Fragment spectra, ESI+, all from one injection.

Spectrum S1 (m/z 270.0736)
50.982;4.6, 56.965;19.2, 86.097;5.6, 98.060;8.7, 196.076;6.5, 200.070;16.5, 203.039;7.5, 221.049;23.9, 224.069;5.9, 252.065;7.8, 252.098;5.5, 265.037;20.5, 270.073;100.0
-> Tentative composition C13H13NNaO4+. This ion alone may not settle the call. Eluted at 3.1 min.

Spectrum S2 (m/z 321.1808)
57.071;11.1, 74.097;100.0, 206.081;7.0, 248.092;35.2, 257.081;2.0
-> Fragment formulas: 248.092 C13H14NO4+, 206.081 C11H12NO3+, 74.097 C4H12N+, 57.071 C4H9+. Likely formula C17H24N2O4 ([M+H]+, ion C17H25N2O4+). Eluted at 3.1 min.

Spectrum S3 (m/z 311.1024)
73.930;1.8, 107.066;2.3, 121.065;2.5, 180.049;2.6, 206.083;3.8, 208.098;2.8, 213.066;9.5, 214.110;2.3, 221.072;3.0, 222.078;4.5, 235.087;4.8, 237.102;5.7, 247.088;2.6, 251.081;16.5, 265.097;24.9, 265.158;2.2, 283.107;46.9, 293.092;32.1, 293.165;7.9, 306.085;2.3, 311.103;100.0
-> Fragments: 293.092 C17H13N2O3+, 251.081 C15H11N2O2+, 235.087 C15H11N2O+, 213.066 C12H9N2O2+. Likely formula C17H14N2O4 ([M+H]+, ion C17H15N2O4+). Eluted at 3.1 min.

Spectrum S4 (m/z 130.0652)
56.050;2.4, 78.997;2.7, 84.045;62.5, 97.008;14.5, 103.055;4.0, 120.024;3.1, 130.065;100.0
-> Tentative composition C9H8N+. Eluted at 3.1 min.

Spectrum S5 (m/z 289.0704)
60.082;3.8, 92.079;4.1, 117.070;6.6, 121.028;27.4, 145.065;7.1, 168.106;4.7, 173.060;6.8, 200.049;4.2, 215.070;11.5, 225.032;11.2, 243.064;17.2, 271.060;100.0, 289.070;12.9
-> Likely formula C15H12O6 ([M+H]+, ion C15H13O6+). Eluted at 3.1 min.

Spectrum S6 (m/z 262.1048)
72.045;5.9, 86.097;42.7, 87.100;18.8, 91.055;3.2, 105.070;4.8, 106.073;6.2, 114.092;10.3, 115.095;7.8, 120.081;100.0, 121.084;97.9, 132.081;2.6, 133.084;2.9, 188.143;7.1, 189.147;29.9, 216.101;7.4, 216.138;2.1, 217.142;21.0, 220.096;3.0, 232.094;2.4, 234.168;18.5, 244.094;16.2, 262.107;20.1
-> Likely formula C12H17NO4 ([M+Na]+, ion C12H17NNaO4+). Eluted at 3.1 min.

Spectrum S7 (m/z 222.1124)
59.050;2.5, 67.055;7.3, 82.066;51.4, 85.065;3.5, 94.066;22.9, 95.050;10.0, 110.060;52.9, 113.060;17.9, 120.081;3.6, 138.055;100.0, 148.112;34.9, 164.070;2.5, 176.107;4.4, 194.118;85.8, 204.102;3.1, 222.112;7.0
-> Likely formula C12H15NO3 ([M+H]+, ion C12H16NO3+). A better scan would help confirm this. Eluted at 3.1 min.
Ranked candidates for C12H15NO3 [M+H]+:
- CCC(C)C1C(=O)OCc2ccc(C=O)n21: 37%
- Cc1ccc(C=O)n1C1C(=O)OC(C)C1C (in silico): 3%
- not listed: 60%

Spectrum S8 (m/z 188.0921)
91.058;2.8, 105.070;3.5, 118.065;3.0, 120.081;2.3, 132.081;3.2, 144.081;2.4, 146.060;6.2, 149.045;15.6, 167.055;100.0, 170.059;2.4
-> Likely siloxane background ion. Eluted at 3.2 min.

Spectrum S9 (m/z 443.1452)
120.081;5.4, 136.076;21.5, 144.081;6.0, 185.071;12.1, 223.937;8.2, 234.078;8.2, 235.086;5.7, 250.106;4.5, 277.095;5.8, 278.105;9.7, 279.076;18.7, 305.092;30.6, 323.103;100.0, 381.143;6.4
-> Tentative composition C22H23N2O8+. This ion alone may not settle the call. Eluted at 3.2 min.

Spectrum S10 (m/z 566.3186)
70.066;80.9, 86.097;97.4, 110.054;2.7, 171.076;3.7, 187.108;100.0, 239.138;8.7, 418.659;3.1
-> Likely formula C27H43N5O8 ([M+H]+, ion C27H44N5O8+). This ion alone may not settle the call. Eluted at 3.2 min.

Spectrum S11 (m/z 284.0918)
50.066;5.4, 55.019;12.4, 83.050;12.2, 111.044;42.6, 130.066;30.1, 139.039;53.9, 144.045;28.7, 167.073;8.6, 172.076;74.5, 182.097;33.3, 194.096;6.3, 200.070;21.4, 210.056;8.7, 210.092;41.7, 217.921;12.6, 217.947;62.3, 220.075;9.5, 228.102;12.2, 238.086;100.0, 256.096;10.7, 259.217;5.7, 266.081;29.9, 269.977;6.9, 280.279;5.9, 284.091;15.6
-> Assigned ions: 210.092 C14H12NO+, 172.076 C11H10NO+, 139.039 C7H7O3+, 111.044 C6H7O2+. Likely formula C16H13NO4 ([M+H]+, ion C16H14NO4+). Eluted at 3.2 min.

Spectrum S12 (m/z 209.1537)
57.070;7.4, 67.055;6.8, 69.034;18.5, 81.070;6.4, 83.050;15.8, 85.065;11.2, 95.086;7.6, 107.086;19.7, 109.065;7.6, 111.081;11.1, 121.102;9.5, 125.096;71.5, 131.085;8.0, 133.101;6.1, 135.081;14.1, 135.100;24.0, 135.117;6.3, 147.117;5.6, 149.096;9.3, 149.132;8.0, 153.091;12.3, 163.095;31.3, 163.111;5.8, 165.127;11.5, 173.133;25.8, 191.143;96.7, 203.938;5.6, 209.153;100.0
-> Peaks explained: 191.143 C13H19O+, 173.133 C13H17+, 125.096 C8H13O+, 107.086 C8H11+. Likely formula C13H20O2 ([M+H]+, ion C13H21O2+). Eluted at 3.3 min.

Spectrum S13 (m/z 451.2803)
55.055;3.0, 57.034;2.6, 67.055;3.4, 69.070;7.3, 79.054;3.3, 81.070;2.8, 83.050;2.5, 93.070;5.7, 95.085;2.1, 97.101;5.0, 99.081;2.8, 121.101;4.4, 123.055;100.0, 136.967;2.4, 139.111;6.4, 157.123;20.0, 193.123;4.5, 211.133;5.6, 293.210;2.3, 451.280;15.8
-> Peaks explained: 157.123 C9H17O2+, 123.055 C6H7N2O+. Likely formula C24H39N2O6 ([M]+, ion C24H39N2O6+). Eluted at 3.3 min.

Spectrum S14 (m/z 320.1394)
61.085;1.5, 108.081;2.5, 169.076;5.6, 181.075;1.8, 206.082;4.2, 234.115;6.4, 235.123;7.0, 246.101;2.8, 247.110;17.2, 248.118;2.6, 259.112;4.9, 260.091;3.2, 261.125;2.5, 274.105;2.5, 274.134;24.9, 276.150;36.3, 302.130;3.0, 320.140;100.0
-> Fragment formulas: 276.150 C18H18N3+, 274.134 C18H16N3+, 235.123 C16H15N2+. Likely formula C19H17N3O2 ([M+H]+, ion C19H18N3O2+). Eluted at 3.3 min.

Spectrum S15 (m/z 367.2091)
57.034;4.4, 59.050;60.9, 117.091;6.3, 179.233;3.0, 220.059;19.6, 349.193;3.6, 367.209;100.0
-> Tentative composition C18H32NaO6+. A better scan would help confirm this. Eluted at 3.3 min.

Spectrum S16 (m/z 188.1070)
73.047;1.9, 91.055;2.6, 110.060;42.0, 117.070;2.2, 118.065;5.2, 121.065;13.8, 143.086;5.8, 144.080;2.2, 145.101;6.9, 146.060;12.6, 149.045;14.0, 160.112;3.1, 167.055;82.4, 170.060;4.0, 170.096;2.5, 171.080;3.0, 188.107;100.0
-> Ion formula C12H14NO+; adduct and structure open. A better scan would help confirm this. Eluted at 3.3 min.

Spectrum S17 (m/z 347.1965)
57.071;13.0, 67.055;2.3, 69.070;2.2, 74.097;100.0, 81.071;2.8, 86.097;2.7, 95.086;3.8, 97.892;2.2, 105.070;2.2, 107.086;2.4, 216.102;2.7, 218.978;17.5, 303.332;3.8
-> Likely formula C19H26N2O4 ([M+H]+, ion C19H27N2O4+). A better scan would help confirm this. Eluted at 3.3 min.

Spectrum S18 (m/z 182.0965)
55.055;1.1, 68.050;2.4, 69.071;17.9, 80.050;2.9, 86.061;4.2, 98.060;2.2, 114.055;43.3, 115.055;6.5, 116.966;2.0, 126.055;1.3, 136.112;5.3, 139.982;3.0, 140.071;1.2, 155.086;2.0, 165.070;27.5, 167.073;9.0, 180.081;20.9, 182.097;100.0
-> Fragments: 165.070 C13H9+, 115.055 C9H7+, 80.050 C5H6N+, 68.050 C4H6N+. Ion formula C13H12N+; adduct and structure open. Eluted at 3.3 min.

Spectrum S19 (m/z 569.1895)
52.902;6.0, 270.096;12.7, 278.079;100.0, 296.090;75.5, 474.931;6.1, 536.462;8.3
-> Assigned ions: 296.090 C15H15NNaO4+, 278.079 C15H13NNaO3+, 270.096 C10H17NNaO6+. Tentative composition C30H30N2NaO8+. Eluted at 3.3 min.

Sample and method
Listed for the study as a whole: Botrytis cinerea, Bacillus subtilis
Acquired on: Q Exactive HF
Study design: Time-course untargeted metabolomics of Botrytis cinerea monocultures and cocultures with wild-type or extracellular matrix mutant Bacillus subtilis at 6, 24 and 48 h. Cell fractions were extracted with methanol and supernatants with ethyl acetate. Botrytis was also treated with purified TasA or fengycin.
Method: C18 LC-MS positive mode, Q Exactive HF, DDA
Title: Botrytis-Bacillus - Interaction
